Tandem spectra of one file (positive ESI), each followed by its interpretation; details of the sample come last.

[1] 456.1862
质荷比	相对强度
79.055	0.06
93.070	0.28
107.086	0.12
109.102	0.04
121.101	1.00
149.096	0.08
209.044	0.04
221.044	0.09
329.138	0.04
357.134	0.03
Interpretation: Best ion formula, uncertain: C21H30NO10+. This ion alone may not settle the call. Retention 5.3 min.
Peak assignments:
221.044 = C11H9O5+
149.096 = C10H13O+
121.101 = C9H13+
109.102 = C8H13+
107.086 = C8H11+
93.070 = C7H9+
79.055 = C6H7+

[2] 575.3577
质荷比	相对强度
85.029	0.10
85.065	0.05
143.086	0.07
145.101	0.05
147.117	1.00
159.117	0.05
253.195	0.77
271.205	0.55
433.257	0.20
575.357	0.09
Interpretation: [M+H]+ of C33H50O8; a weak lead is C=C1CCC2(OC1)OC1CC3C4CC=C5CC(OC6OC(CO)C(O)C(O)C6O)CCC5(C)C4CCC3(C)C1C2C or something close to it. Retention 4.7 min.
Peak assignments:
575.357 = C33H51O8+ (precursor)
433.257 = C25H37O6+
271.205 = C19H27O+
253.195 = C19H25+
159.117 = C12H15+
147.117 = C11H15+
145.101 = C11H13+
143.086 = C11H11+
85.065 = C5H9O+
85.029 = C4H5O2+

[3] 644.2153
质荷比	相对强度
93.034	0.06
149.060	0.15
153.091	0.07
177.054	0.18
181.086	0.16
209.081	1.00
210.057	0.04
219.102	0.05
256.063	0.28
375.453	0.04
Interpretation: Low-mass fragments fit 93.034 C6H5O+. Candidate ion formulas, none certain: C23H38N3O18+, score 0.10. Retention 4.5 min.

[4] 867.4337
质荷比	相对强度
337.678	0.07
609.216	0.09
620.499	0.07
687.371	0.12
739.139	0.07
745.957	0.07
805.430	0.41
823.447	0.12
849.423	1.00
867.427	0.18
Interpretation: Ion C42H68NaO17+, likely [M+Na]+ of C42H68O17; structure open. Class: Steroids and steroid derivatives. Retention 5.8 min.
Peak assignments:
867.427 = C42H68NaO17+ (precursor)
849.423 = C42H66NaO16+ (loss of H2O)
823.447 = C41H68NaO15+ (loss of CO2)
805.430 = C41H66NaO14+ (loss of CH2O3)
687.371 = C36H56NaO11+
609.216 = C27H38NaO14+

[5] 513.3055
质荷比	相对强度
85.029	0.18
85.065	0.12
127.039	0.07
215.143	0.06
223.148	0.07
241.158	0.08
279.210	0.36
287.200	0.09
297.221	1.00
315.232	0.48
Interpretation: Ion C27H45O9+, likely [M+H]+ of C27H44O9; structure open. Class: Steroids and steroid derivatives. Retention 4.9 min.
Peak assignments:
315.232 = C21H31O2+
287.200 = C19H27O2+
279.210 = C21H27+
241.158 = C17H21O+
223.148 = C17H19+
215.143 = C15H19O+
127.039 = C6H7O3+
85.065 = C5H9O+
85.029 = C4H5O2+

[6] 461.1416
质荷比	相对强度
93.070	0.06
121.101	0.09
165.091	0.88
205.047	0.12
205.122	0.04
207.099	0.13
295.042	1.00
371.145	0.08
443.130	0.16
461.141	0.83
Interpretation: Losses from the precursor: H2O to 443.130. Candidate ion formulas, none certain: C21H26NaO10+, score 0.66. The first would be C21H26O10 as [M+Na]+. If C21H26NaO10+: fragment formulas: 443.130 C21H24NaO9+, 371.145 C19H24NaO6+, 295.042 C11H12NaO8+, 207.099 C10H16NaO3+, 205.047 C9H10NaO4+, 165.091 C10H13O2+, 121.101 C9H13+, 93.070 C7H9+. Retention 5.3 min.

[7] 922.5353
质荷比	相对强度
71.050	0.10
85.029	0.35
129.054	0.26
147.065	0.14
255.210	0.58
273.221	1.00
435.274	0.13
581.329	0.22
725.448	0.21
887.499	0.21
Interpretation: [M+NH4]+ of C45H76O18; a weak lead is CC(CCC1(O)OC2CC3C4CCC5CC(OC6OC(CO)C(O)C(OC7OC(C)C(O)C(O)C7O)C6O)CCC5(C)C4CCC3(C)C2C1C)COC1OC(CO)C(O)C(O)C1O or something close to it. Class: Steroids and steroid derivatives. Retention 5.4 min.
Peak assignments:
887.499 = C45H75O17+ (loss of H2O + NH3)
725.448 = C39H65O12+
581.329 = C31H49O10+
435.274 = C25H39O6+
273.221 = C19H29O+
255.210 = C19H27+
147.065 = C6H11O4+
129.054 = C6H9O3+
85.029 = C4H5O2+
71.050 = C4H7O+

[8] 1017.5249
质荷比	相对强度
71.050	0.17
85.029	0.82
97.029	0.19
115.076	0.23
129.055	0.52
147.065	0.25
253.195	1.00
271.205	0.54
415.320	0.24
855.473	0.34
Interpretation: [M+H-H2O]+ of C50H82O22; a weak lead is coreajaponins A, CC(CCC1(O)OC2CC3C4CC=C5CC(OC6OC(CO)C(OC7OCC(O)C(O)C7O)C(O)C6OC6OC(C)C(O)C(O)C6O)CCC5(C)C4CCC3(C)C2C1C)COC1OC(CO)C(O)C(O)C1O or something close to it. Class: Steroids and steroid derivatives. Retention 5.0 min.
Peak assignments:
855.473 = C44H71O16+
415.320 = C27H43O3+
271.205 = C19H27O+
253.195 = C19H25+
147.065 = C6H11O4+
129.055 = C6H9O3+
115.076 = C6H11O2+
97.029 = C5H5O2+
85.029 = C4H5O2+
71.050 = C4H7O+

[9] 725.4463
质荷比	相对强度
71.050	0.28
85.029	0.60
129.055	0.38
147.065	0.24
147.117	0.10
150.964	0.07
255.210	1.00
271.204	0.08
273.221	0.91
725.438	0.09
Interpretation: [M+H]+ of C39H64O12; a weak lead is CC1CCC2(OC1)OC1CC3C4CCC5CC(OC6OC(CO)C(OC7OC(C)C(O)C(O)C7O)C(O)C6O)CCC5(C)C4CCC3(C)C1C2C or something close to it. Class: Steroids and steroid derivatives. Retention 5.4 min.
Peak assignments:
725.438 = C39H65O12+ (precursor)
273.221 = C19H29O+
271.204 = C19H27O+
255.210 = C19H27+
147.117 = C11H15+
147.065 = C6H11O4+
129.055 = C6H9O3+
85.029 = C4H5O2+
71.050 = C4H7O+

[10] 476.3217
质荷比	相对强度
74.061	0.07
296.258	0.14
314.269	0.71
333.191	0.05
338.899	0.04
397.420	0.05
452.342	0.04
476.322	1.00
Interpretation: Best ion formula, uncertain: C24H46NO8+. Class: Fatty Acyls. Retention 4.7 min.
Peak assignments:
476.322 = C24H46NO8+ (precursor)
333.191 = C16H29O7+
314.269 = C18H36NO3+
296.258 = C18H34NO2+
74.061 = C3H8NO+
Chance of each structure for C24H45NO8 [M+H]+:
CCCCCC(=O)CCCCCCC1CCC(O)C(COC2OC(CO)C(O)C(O)C2O)N1 (in silico): 5%
CCC(=O)CCCCCCCCCC1CCC(O)C(COC2OC(CO)C(O)C(O)C2O)N1 (in silico): 3%
none of these: 92%

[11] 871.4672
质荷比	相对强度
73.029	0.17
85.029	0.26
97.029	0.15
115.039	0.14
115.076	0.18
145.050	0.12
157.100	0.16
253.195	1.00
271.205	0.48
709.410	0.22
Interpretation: Ion C44H71O17+, likely [M+H]+ of C44H70O17; structure open. Retention 5.0 min.
Peak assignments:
271.205 = C19H27O+
253.195 = C19H25+
157.100 = C12H13+
145.050 = C6H9O4+
115.076 = C6H11O2+
115.039 = C5H7O3+
97.029 = C5H5O2+
85.029 = C4H5O2+
73.029 = C3H5O2+

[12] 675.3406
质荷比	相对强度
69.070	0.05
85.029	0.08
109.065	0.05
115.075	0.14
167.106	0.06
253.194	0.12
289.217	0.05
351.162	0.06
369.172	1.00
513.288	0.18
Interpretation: Best ion formula, uncertain: C33H55O12S+. Class: Steroids and steroid derivatives. Retention 5.0 min.
Peak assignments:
513.288 = C27H45O7S+
369.172 = C19H29O5S+
351.162 = C19H27O4S+
289.217 = C19H29O2+
253.194 = C19H25+
167.106 = C10H15O2+
115.075 = C6H11O2+
109.065 = C7H9O+
85.029 = C4H5O2+
69.070 = C5H9+

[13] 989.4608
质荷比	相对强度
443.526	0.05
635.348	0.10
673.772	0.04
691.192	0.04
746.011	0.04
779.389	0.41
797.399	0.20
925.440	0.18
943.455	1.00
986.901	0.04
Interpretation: Losses from the precursor: CH2O2 to 943.455, CH2O2 + H2O to 925.440. Retention 5.4 min.

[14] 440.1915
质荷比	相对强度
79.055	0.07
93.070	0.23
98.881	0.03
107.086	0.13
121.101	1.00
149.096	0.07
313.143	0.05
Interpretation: Best ion formula, uncertain: C21H30NO9+. This ion alone may not settle the call. Retention 5.6 min.
Peak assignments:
313.143 = C19H21O4+
149.096 = C10H13O+
121.101 = C9H13+
107.086 = C8H11+
93.070 = C7H9+
79.055 = C6H7+

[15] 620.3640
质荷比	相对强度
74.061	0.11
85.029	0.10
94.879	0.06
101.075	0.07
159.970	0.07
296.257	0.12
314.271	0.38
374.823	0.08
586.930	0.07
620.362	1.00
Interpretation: Losses from the precursor: C12H20O10 to 296.257. Low-mass fragments fit 85.029 C4H5O2+, 74.061 C3H8NO+. Retention 5.0 min.

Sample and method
Source: Cordyline fruticosa
MS platform: Orbitrap Fusion
Material: flower
Setting: botanical garden, adult live plants
Study: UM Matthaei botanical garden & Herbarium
Keywords: Plant peptides
Accession: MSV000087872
